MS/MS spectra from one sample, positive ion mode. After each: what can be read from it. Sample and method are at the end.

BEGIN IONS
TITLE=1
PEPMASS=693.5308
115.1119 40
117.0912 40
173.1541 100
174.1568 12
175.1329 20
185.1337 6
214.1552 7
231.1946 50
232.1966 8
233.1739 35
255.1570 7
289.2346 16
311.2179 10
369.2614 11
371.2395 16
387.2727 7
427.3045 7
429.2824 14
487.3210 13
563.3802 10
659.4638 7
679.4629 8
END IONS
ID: Small ions: 173.1541 C10H21O2+. Retention 536 s.

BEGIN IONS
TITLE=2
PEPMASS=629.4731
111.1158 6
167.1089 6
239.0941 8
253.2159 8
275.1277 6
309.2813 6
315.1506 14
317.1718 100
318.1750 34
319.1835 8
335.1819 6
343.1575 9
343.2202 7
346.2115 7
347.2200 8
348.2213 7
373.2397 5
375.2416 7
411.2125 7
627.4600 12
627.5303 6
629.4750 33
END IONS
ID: Tentative composition C37H66NaO6+. This ion alone may not settle the call. Estimated probability 0.69. Retention 566 s.
Assigned peaks: 629.4750: C37H66NaO6+ (precursor); 335.1819: C17H28NaO5+; 317.1718: C17H26NaO4+; 275.1277: C16H19O4+; 253.2159: C16H29O2+; 111.1158: C8H15+

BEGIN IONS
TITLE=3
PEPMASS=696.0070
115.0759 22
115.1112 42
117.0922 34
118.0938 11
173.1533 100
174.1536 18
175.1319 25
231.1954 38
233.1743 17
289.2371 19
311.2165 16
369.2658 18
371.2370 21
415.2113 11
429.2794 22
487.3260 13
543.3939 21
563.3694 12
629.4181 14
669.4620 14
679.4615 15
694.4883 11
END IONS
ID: Small ions: 115.0759 C6H11O2+. Retention 534 s.

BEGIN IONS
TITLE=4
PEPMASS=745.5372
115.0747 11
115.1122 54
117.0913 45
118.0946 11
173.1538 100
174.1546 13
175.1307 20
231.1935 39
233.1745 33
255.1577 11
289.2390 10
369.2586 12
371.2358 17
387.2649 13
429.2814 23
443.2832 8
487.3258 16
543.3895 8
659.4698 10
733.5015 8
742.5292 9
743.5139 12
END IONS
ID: Small ions: 117.0913 C6H13O2+, 115.1122 C7H15O+. Retention 557 s.

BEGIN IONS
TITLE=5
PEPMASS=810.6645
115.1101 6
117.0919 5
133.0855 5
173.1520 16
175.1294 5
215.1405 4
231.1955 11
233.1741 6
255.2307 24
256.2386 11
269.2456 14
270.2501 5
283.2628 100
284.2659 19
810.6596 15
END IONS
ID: Likely formula C44H88O11 ([M+NH4]+, ion C44H92NO11+). This scan alone may not settle the call. Estimated probability 0.77. Retention 574 s.
Assigned peaks: 810.6596: C44H92NO11+ (precursor); 283.2628: C18H35O2+; 255.2307: C16H31O2+; 233.1741: C12H25O4+; 231.1955: C13H27O3+; 117.0919: C6H13O2+
Chance of each structure for C44H88O11 [M+NH4]+: 10% CCCCCCCCCCCCCC(=O)OCCOCCOCCOCCOCCOCCOCCOCCOCCOCCCCCCCCCCCC (in silico); 5% CCCCCCCCCCCCCCOCCOCCOCCOCCOCCOCCOCCOCCOCCOC(=O)CCCCCCCCCCC (in silico); 85% other

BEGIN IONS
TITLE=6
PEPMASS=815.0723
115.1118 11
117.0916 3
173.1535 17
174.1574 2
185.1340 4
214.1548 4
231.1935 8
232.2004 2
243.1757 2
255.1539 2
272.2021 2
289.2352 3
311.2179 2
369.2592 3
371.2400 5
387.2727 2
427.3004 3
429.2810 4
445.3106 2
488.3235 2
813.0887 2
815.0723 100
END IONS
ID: Small ions: 117.0916 C6H13O2+. Retention 578 s.

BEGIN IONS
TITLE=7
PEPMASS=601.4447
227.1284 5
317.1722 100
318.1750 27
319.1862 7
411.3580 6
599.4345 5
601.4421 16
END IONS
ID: Tentative composition C37H61O6+. This scan alone may not settle the call. Retention 541 s.

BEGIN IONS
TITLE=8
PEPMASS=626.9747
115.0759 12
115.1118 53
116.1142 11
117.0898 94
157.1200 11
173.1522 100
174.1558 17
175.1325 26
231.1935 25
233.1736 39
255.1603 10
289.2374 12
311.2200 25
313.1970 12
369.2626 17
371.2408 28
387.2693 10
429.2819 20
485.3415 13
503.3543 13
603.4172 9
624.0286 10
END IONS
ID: Small ions: 115.0759 C6H11O2+. Retention 519 s.

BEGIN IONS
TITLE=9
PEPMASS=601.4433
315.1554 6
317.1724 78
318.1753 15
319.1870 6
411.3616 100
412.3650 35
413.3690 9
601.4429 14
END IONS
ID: Tentative composition C37H61O6+. This scan alone may not settle the call. Retention 544 s.

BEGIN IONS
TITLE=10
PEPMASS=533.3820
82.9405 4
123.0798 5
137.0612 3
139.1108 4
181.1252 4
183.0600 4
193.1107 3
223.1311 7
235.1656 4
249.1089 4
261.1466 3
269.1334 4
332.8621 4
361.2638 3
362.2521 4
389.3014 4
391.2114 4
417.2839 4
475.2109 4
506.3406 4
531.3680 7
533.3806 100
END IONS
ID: Tentative composition C30H54NaO6+. This ion alone may not settle the call. Retention 508 s.

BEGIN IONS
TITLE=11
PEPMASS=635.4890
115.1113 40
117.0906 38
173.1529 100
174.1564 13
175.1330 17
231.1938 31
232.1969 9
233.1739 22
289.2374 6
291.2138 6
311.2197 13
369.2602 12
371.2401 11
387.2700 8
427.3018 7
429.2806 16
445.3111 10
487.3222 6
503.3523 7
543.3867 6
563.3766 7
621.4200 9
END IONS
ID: Tentative composition C38H67O7+. This scan alone may not settle the call. Estimated probability 0.85. Retention 520 s.
Assigned peaks: 289.2374: C16H33O4+; 233.1739: C12H25O4+; 175.1330: C9H19O3+; 173.1529: C10H21O2+; 117.0906: C6H13O2+; 115.1113: C7H15O+

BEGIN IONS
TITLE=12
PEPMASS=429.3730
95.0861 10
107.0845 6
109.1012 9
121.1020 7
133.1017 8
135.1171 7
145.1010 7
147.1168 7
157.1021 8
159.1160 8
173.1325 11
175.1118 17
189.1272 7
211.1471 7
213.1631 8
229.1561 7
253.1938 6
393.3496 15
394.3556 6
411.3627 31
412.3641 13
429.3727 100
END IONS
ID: Tentatively CCC(CCC(C)C1CCC2C3C(=O)C=C4CC(O)CCC4(C)C3CCC12C)C(C)C or a related isomer (C29H48O2, [M+H]+). Class: Steroids and steroid derivatives. Estimated probability 0.51. Retention 511 s.
Assigned peaks: 429.3727: C29H49O2+ (precursor); 411.3627: C29H47O+ (loss of H2O); 393.3496: C29H45+ (loss of 2 H2O); 213.1631: C16H21+; 211.1471: C16H19+; 189.1272: C13H17O+; 175.1118: C12H15O+; 173.1325: C13H17+; 159.1160: C12H15+; 157.1021: C12H13+; 147.1168: C11H15+; 145.1010: C11H13+; 135.1171: C10H15+; 133.1017: C10H13+; 121.1020: C9H13+; 109.1012: C8H13+; 107.0845: C8H11+; 95.0861: C7H11+
Chance of each structure for C29H48O2 [M+H]+: 35% CCC(CCC(C)C1CCC2C3C(=O)C=C4CC(O)CCC4(C)C3CCC12C)C(C)C; 7% CCC(CCC(C)C1CCC2C3C(C=O)=C4CC(O)CCC4(C)C3CCC12C)C(C)C; 5% Stigmastane-3,6-dione, CCC(CCC(C)C1CCC2C3CC(=O)C4CC(=O)CCC4(C)C3CCC12C)C(C)C; 53% other

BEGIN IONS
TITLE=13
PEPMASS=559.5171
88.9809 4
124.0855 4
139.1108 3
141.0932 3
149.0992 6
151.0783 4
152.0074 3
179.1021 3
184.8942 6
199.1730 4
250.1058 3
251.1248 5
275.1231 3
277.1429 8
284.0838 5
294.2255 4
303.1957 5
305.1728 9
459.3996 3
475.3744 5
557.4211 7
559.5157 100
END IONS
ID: Tentative composition C34H68N2NaO2+. This ion alone may not settle the call. Retention 525 s.

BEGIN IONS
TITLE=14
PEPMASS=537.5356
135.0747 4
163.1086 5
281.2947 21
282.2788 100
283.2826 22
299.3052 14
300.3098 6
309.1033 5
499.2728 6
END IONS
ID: Tentative composition C34H69N2O2+. This scan alone may not settle the call. Estimated probability 0.72. Retention 526 s.
Assigned peaks: 299.3052: C18H39N2O+; 282.2788: C18H36NO+; 281.2947: C18H37N2+
Chance of each structure for C34H68N2O2 [M+H]+: 25% N-[2-(hexadecanoylamino)ethyl]hexadecanamide, CCCCCCCCCCCCCCCC(=O)NCCNC(=O)CCCCCCCCCCCCCCC; 3% 2-hexyl-N-[2-(2-hexyldecanoylamino)ethyl]decanamide, CCCCCCCCC(CCCCCC)C(=O)NCCNC(=O)C(CCCCCC)CCCCCCCC; 72% other

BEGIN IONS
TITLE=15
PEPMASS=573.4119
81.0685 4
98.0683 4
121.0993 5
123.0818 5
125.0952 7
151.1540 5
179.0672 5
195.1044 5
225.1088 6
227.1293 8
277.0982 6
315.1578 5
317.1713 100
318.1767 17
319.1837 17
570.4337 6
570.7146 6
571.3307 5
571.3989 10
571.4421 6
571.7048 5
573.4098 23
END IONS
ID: Tentative composition C33H58NaO6+. Estimated probability 0.52. Retention 518 s.
Assigned peaks: 573.4098: C33H58NaO6+ (precursor); 317.1713: C17H26NaO4+; 227.1293: C12H19O4+; 225.1088: C10H18NaO4+; 179.0672: C8H12NaO3+; 125.0952: C8H13O+

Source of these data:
Species: Homo sapiens
Instrument: maXis
Time: lab visit
Side: Right
Clinical group: transplant recipients, chronic illness
Method: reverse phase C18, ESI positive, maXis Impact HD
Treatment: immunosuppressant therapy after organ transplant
Extract: methanol 100%
Material: hand skin swab
Data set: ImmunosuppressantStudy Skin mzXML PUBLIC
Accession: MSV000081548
